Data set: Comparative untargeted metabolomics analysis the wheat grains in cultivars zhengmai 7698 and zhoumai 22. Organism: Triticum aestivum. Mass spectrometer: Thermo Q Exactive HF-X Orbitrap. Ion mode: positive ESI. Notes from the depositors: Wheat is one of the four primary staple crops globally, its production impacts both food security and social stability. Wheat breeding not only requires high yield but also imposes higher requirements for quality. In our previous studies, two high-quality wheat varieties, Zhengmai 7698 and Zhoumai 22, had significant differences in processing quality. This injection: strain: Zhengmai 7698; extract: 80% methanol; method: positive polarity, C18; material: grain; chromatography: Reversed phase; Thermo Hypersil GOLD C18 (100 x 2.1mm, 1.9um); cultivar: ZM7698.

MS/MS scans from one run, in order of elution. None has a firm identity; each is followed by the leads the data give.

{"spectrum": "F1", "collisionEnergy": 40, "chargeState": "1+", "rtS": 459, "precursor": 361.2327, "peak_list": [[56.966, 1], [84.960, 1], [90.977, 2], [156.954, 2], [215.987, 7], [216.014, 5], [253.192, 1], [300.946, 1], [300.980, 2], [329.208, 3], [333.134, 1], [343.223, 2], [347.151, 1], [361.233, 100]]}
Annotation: Mass differences fit H2O to 343.223, CH4O to 329.208.

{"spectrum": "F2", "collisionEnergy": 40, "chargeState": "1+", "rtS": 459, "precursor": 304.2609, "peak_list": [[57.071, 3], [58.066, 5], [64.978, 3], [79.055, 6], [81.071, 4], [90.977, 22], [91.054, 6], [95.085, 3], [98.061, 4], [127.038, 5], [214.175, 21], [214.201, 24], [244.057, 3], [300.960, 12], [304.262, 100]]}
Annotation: The ion is C18H35NNaO+. Another ion of the same compound would help confirm this.

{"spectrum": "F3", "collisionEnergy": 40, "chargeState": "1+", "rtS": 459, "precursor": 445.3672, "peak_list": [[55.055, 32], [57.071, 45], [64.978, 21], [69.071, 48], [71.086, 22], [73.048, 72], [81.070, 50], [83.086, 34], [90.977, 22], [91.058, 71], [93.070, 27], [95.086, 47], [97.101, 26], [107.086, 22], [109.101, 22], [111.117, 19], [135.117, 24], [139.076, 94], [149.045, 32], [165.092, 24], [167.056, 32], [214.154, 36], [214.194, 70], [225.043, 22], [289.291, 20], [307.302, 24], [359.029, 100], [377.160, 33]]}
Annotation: Fragments with one fitting formula: 135.117 C10H15+, 111.117 C8H15+, 109.101 C8H13+, 107.086 C8H11+, 97.101 C7H13+, 95.086 C7H11+, 93.070 C7H9+, 83.086 C6H11+, 81.070 C6H9+, 71.086 C5H11+, 69.071 C5H9+, 57.071 C4H9+, 55.055 C4H7+.

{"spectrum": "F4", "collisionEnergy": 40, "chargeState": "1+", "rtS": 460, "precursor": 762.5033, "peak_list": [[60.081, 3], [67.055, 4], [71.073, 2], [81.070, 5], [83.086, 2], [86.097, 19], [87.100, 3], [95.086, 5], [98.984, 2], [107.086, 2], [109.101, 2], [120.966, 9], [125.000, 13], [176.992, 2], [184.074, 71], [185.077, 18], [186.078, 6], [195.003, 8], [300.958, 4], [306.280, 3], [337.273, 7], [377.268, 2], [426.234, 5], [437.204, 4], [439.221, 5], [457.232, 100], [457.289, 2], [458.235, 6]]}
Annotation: Tentative composition C41H74NNaO8P+.
Peaks: 81.070 C6H9+; 86.097 C5H12N+; 95.086 C7H11+; 195.003 C3H9NaO6P+; 457.232 C21H39NaO7P+

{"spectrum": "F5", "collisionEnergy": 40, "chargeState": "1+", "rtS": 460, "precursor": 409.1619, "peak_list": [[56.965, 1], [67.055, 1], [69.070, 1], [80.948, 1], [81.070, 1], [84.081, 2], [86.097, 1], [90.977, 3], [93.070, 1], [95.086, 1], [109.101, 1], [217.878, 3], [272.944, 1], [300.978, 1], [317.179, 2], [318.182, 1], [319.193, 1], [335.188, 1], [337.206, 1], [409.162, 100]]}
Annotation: Fragments with one fitting formula: 109.101 C8H13+, 95.086 C7H11+, 93.070 C7H9+, 86.097 C5H12N+, 84.081 C5H10N+, 81.070 C6H9+, 69.070 C5H9+, 67.055 C5H7+.

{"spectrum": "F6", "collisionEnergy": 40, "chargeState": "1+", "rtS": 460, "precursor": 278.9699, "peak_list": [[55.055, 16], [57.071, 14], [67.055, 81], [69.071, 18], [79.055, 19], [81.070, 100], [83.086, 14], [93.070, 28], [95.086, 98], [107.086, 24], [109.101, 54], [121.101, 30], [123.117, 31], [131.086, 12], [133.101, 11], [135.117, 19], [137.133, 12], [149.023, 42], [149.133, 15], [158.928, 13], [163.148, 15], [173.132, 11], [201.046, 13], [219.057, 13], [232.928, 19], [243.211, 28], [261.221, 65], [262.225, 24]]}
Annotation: Fragments with one fitting formula: 69.071 C5H9+, 67.055 C5H7+, 57.071 C4H9+, 55.055 C4H7+. The spectrum may be mixed.

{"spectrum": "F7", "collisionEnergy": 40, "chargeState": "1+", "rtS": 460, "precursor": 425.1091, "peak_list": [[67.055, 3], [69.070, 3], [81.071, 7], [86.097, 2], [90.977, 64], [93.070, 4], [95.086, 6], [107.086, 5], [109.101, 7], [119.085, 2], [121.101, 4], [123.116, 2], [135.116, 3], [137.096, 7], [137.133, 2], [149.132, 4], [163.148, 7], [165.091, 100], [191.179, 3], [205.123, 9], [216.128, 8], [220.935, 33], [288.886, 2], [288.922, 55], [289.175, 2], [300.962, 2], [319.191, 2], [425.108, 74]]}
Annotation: Fragments with one fitting formula: 163.148 C12H19+, 109.101 C8H13+, 95.086 C7H11+, 81.071 C6H9+. The spectrum may be mixed.

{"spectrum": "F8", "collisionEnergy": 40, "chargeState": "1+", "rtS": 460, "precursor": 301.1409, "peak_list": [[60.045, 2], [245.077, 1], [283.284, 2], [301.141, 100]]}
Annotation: Tentative composition C16H22NaO4+. Another ion of the same compound would help confirm this.

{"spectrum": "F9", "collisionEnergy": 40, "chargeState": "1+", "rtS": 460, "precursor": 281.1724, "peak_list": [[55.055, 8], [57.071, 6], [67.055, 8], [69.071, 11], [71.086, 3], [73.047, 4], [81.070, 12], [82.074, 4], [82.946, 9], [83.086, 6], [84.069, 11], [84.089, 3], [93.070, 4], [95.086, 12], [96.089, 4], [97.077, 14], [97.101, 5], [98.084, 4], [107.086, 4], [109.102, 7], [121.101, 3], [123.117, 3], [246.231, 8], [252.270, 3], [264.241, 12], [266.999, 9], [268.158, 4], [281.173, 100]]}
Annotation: C14H26NaO4+; most likely C14H26O4 as [M+Na]+. No structure assigned. The spectrum may be mixed.
Peaks: 55.055 C4H7+; 57.071 C4H9+; 67.055 C5H7+; 69.071 C5H9+; 71.086 C5H11+; 81.070 C6H9+; 83.086 C6H11+; 93.070 C7H9+; 95.086 C7H11+; 97.101 C7H13+; 107.086 C8H11+; 109.102 C8H13+; 121.101 C9H13+; 123.117 C9H15+; 281.173 C14H26NaO4+ (precursor)
Chance of each structure for C14H26O4 [M+Na]+: 15% Tetradecanedioic acid, O=C(O)CCCCCCCCCCCCC(=O)O; 85% other

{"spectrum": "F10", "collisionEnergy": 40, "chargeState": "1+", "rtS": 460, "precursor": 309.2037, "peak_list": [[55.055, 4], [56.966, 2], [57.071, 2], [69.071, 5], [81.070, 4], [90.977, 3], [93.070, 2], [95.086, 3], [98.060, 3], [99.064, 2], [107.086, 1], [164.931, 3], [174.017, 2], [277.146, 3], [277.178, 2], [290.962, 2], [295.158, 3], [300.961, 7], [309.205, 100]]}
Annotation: Tentative composition C16H30NaO4+. The call may need more than this one scan.

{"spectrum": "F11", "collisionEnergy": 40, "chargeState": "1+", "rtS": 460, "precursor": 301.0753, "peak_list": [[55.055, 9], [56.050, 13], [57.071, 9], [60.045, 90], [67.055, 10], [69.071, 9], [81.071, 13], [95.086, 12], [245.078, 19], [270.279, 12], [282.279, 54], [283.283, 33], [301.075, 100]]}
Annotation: Fragments with one fitting formula: 95.086 C7H11+, 81.071 C6H9+, 69.071 C5H9+, 67.055 C5H7+, 60.045 C2H6NO+, 57.071 C4H9+, 56.050 C3H6N+, 55.055 C4H7+. The spectrum may be mixed.

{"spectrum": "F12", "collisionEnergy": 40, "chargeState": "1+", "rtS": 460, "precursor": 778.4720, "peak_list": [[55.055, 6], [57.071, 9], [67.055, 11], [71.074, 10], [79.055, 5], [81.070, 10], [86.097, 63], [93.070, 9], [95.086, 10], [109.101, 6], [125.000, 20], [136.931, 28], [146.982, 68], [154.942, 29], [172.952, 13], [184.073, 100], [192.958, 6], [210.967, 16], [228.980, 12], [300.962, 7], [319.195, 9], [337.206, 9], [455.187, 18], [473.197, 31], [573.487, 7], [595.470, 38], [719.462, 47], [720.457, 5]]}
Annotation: Fragments with one fitting formula: 109.101 C8H13+, 95.086 C7H11+, 93.070 C7H9+, 86.097 C5H12N+, 81.070 C6H9+, 79.055 C6H7+, 67.055 C5H7+, 57.071 C4H9+. The spectrum may be mixed.

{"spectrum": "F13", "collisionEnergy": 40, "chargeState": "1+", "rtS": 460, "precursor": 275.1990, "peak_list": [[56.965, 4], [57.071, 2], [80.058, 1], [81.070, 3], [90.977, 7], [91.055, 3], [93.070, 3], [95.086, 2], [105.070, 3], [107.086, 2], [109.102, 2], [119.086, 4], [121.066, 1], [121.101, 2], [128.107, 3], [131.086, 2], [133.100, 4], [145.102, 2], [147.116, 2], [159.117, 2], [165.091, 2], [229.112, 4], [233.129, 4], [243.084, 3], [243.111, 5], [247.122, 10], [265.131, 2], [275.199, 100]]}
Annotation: Fragments with one fitting formula: 159.117 C12H15+, 131.086 C10H11+, 121.101 C9H13+, 119.086 C9H11+, 109.102 C8H13+, 107.086 C8H11+, 105.070 C8H9+, 95.086 C7H11+, 93.070 C7H9+, 91.055 C7H7+, 81.070 C6H9+, 57.071 C4H9+.

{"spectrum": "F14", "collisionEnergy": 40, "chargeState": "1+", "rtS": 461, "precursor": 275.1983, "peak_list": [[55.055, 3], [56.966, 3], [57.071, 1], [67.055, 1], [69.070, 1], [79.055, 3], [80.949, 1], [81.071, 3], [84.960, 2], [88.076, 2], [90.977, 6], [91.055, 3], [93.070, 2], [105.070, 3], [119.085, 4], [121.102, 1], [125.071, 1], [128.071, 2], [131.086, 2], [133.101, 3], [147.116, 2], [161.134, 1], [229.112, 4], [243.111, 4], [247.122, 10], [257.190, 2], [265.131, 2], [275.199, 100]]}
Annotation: Fragments with one fitting formula: 121.102 C9H13+, 93.070 C7H9+, 88.076 C4H10NO+, 81.071 C6H9+, 79.055 C6H7+, 69.070 C5H9+, 67.055 C5H7+, 55.055 C4H7+.

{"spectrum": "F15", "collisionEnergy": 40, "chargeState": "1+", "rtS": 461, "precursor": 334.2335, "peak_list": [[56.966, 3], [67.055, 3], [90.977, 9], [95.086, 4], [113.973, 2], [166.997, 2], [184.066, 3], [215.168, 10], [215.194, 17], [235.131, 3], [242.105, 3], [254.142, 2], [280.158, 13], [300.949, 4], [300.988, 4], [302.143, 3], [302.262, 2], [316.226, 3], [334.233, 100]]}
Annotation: Fragments with one fitting formula: 95.086 C7H11+, 67.055 C5H7+. The spectrum may be mixed.

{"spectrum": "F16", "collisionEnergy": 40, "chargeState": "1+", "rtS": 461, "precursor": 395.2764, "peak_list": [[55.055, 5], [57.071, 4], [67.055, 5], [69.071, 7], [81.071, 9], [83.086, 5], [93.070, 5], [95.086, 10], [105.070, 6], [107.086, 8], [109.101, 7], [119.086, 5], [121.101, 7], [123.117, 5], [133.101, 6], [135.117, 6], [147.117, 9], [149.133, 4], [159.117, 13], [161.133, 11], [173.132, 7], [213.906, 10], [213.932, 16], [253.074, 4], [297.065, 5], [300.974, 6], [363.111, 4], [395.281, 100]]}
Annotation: Fragments with one fitting formula: 173.132 C13H17+, 161.133 C12H17+, 159.117 C12H15+, 149.133 C11H17+, 147.117 C11H15+, 135.117 C10H15+, 133.101 C10H13+, 123.117 C9H15+, 121.101 C9H13+, 119.086 C9H11+, 109.101 C8H13+, 107.086 C8H11+, 105.070 C8H9+, 95.086 C7H11+, 93.070 C7H9+, 83.086 C6H11+, 81.071 C6H9+, 69.071 C5H9+, 67.055 C5H7+, 57.071 C4H9+, 55.055 C4H7+. The spectrum may be mixed.

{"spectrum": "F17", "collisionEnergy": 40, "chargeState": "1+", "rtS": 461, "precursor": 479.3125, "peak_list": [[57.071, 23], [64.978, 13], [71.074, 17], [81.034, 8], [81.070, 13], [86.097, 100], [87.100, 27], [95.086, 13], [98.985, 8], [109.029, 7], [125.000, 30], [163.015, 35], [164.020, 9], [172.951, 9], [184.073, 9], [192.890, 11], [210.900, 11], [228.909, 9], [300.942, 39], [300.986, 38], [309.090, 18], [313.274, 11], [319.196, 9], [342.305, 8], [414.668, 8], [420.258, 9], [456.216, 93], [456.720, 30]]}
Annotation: Fragments with one fitting formula: 109.029 C6H5O2+, 95.086 C7H11+, 86.097 C5H12N+, 81.070 C6H9+, 81.034 C5H5O+, 57.071 C4H9+. The spectrum may be mixed.

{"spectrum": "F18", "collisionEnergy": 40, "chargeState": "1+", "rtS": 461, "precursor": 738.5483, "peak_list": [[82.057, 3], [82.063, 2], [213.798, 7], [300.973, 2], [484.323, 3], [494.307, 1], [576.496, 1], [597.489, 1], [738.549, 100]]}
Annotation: Tentative composition C40H77NNaO9+. This scan alone may not settle the call.

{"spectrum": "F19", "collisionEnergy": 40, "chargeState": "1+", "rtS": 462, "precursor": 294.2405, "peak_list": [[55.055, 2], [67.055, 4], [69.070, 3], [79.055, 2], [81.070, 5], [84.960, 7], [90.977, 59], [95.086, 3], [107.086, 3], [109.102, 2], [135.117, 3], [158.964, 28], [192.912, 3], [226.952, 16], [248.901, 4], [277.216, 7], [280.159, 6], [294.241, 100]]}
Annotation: Fragments with one fitting formula: 81.070 C6H9+, 67.055 C5H7+. The spectrum may be mixed.
